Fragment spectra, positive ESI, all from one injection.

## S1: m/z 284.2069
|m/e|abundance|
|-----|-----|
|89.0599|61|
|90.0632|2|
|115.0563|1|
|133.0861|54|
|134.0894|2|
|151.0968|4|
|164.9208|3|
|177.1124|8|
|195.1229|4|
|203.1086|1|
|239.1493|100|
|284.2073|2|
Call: Tentatively 3,6,9,12,15-Pentaoxaheptadecan-1-ol, CCOCCOCCOCCOCCOCCO (C12H26O6, [M+NH4]+). Estimated probability 0.55. It comes off at 42 s.
Annotated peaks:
- 89.0599 = C4H9O2+ loss of C8H21NO4
- 133.0861 = C6H13O3+ loss of C6H17NO3
- 151.0968 = C6H15O4+ loss of C6H15NO2
- 239.1493 = C10H23O6+ loss of C2H7N
- 284.2073 = C12H30NO6+ (precursor)
Chance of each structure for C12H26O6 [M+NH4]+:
- 3,6,9,12,15-Pentaoxaheptadecan-1-ol, CCOCCOCCOCCOCCOCCO 0.55
- something else 0.45

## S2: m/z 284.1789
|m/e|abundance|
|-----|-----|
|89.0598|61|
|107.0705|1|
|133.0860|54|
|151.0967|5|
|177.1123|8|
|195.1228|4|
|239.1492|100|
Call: Likely formula C12H26O7 ([M+H]+, ion C12H27O7+). The selected precursor is its M+1 isotope peak. Estimated probability 0.84. It comes off at 139 s.

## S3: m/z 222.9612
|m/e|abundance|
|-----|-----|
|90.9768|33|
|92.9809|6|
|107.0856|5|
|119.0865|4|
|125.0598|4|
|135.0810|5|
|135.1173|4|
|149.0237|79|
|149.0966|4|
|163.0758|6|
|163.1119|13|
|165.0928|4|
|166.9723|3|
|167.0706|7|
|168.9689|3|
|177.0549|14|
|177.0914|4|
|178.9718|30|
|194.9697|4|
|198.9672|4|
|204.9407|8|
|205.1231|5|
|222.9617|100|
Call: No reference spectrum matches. No confident formula. Mass differences fit CO2 to 178.9718. It comes off at 35 s.

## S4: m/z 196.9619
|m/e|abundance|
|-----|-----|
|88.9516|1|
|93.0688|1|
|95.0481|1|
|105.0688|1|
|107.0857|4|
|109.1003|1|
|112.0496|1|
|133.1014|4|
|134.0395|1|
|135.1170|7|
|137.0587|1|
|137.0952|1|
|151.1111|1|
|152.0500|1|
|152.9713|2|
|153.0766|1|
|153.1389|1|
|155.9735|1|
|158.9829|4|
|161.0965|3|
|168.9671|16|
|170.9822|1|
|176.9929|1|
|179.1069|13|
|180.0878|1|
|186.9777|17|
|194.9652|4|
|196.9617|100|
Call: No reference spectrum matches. No confident formula. Mass differences fit CO to 168.9671. It comes off at 34 s.

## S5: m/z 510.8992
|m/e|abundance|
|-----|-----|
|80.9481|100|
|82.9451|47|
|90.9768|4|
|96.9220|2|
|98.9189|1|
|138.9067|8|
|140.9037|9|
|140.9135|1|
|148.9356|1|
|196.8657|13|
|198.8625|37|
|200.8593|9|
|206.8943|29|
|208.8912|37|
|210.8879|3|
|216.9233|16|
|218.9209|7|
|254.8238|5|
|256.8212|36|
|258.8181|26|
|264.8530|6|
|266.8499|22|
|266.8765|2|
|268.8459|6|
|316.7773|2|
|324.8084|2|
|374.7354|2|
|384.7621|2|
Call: Reads as inorganic or metal-containing ion. Estimated probability 0.65. It comes off at 38 s.

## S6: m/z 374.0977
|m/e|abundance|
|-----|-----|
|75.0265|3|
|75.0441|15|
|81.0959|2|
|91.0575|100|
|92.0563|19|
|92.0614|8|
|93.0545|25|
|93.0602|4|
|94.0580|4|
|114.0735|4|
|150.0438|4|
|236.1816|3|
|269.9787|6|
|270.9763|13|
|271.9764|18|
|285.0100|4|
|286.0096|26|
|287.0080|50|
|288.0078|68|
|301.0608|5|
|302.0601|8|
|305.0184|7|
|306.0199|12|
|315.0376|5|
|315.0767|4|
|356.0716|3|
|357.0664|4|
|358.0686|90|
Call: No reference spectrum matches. No confident formula. Small ions: 93.0545 C3H9O3+, 75.0441 C3H7O2+. It comes off at 19 s.

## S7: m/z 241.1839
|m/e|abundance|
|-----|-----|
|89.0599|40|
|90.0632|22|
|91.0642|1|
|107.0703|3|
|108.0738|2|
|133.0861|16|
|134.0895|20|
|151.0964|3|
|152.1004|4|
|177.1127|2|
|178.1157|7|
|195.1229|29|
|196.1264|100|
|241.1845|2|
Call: Composition C10H26NO5+; not identified further. The selected precursor is its M+1 isotope peak. It comes off at 103 s.

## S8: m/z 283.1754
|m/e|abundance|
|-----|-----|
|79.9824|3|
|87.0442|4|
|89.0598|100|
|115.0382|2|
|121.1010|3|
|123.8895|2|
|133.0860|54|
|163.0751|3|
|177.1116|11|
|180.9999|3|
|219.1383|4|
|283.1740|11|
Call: Likely Hexaethylene glycol, OCCOCCOCCOCCOCCOCCO (C12H26O7, [M+H]+). Estimated probability 0.82. It comes off at 114 s.
Annotated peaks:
- 89.0598 = C4H9O2+ (*CCOCCO)
- 133.0860 = C6H13O3+ (*CCOCCOCCO)
- 177.1116 = C8H17O4+ (*CCOCCOCCOCCO)
- 283.1740 = C12H27O7+ (precursor)
Chance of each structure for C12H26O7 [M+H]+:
- Hexaethylene glycol, OCCOCCOCCOCCOCCOCCO 0.82
- something else 0.18

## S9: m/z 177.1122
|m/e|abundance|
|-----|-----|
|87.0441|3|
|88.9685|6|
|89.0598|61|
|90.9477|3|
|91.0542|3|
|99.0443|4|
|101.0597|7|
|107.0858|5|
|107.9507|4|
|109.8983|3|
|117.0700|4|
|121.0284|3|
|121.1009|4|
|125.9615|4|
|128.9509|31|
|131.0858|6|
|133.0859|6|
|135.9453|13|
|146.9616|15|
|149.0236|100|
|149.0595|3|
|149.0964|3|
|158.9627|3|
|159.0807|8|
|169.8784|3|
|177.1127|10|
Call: Composition C8H17O4+; not identified further. Much of the strong signal is not assigned to this ion. It comes off at 137 s.

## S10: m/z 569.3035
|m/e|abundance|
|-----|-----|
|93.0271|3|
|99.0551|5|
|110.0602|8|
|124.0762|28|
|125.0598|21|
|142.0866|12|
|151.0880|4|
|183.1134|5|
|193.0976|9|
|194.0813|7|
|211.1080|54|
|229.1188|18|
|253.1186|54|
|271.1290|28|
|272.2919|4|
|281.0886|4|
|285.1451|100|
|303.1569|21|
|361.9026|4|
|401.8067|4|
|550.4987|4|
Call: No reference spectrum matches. No confident formula. Small ions: 142.0866 C7H12NO2+, 125.0598 C7H9O2+, 124.0762 C7H10NO+, 110.0602 C6H8NO+, 99.0551 C4H7N2O+. It comes off at 57 s.

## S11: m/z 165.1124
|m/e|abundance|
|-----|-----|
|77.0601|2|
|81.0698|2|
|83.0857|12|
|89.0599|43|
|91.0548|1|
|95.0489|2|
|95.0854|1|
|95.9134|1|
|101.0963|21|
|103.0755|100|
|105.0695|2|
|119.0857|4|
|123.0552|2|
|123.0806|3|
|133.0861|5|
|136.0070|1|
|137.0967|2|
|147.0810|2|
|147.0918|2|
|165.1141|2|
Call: Likely Triethylene glycol monomethyl ether, COCCOCCOCCO (C7H16O4, [M+H]+). Estimated probability 0.72. It comes off at 127 s.
Annotated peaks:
- 83.0857 = C6H11+ loss of CH6O4
- 89.0599 = C4H9O2+ loss of C3H8O2
- 101.0963 = C6H13O+ loss of CH2O2 + H2O
- 103.0755 = C5H11O2+ (*CCOCCOC)
- 133.0861 = C6H13O3+ loss of CH4O
- 165.1141 = C7H17O4+ (precursor)
Chance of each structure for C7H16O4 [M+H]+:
- Triethylene glycol monomethyl ether, COCCOCCOCCO 0.72
- something else 0.28

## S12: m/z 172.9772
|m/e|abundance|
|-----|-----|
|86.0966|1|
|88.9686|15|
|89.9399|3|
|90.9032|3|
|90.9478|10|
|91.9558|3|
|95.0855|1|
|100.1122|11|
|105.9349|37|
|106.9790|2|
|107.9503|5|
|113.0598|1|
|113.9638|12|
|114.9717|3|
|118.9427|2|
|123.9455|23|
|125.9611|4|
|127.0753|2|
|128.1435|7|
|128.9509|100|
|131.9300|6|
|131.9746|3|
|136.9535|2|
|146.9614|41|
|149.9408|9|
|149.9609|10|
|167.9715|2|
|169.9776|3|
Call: Reads as inorganic or metal-containing ion. Estimated probability 0.80. It comes off at 52 s.

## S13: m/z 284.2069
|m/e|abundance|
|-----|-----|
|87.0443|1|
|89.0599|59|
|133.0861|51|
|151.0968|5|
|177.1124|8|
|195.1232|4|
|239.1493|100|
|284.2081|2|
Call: Tentatively 3,6,9,12,15-Pentaoxaheptadecan-1-ol, CCOCCOCCOCCOCCOCCO (C12H26O6, [M+NH4]+). Likely class: Organooxygen compounds. Estimated probability 0.55. It comes off at 135 s.
Annotated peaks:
- 89.0599 = C4H9O2+ loss of C8H21NO4
- 133.0861 = C6H13O3+ loss of C6H17NO3
- 151.0968 = C6H15O4+ loss of C6H15NO2
- 239.1493 = C10H23O6+ loss of C2H7N
- 284.2081 = C12H30NO6+ (precursor)
Chance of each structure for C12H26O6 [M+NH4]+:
- 3,6,9,12,15-Pentaoxaheptadecan-1-ol, CCOCCOCCOCCOCCOCCO 0.55
- something else 0.45

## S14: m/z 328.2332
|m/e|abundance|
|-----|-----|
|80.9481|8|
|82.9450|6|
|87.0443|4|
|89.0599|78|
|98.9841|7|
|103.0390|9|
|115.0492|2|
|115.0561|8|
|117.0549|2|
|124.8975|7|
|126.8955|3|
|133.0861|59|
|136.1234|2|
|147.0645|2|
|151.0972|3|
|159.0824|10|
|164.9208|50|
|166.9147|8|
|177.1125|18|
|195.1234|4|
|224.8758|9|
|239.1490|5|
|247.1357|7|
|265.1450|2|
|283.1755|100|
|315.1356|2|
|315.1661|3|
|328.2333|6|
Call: Likely formula C14H30O7 ([M+NH4]+, ion C14H34NO7+). Estimated probability 0.85. It comes off at 44 s.
Annotated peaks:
- 89.0599 = C4H9O2+
- 103.0390 = C4H7O3+
- 133.0861 = C6H13O3+ loss of C8H21NO4
- 177.1125 = C8H17O4+ loss of C6H17NO3
- 195.1234 = C8H19O5+ loss of C6H15NO2
- 239.1490 = C10H23O6+ loss of C4H11NO
- 283.1755 = C12H27O7+ loss of C2H7N
- 328.2333 = C14H34NO7+ (precursor)
Chance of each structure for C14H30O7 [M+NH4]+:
- CCOCCOCCOCCOCCOCCOCCO 0.35
- something else 0.65

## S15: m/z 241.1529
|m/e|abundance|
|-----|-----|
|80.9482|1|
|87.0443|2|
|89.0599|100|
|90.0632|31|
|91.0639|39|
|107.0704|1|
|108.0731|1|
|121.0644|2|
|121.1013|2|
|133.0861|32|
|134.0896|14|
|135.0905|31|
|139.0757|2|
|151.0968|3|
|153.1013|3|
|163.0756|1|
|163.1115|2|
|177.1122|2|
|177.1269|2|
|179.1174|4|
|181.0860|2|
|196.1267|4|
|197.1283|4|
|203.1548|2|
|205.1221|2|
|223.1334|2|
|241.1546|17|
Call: Likely formula C12H20N2O3 ([M+H]+, ion C12H21N2O3+). Estimated probability 0.78. It comes off at 139 s.
Annotated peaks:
- 179.1174 = C10H15N2O+ loss of C2H6O2
- 197.1283 = C10H17N2O2+ loss of C2H4O
- 241.1546 = C12H21N2O3+ (precursor)

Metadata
Source given for the study: Ocean Environmental Samples
MS platform: Q Exactive
Sample metadata: method: Q Exactive
Dataset: 220420 EcoHABMBARI0421 EnvMetabOrbi
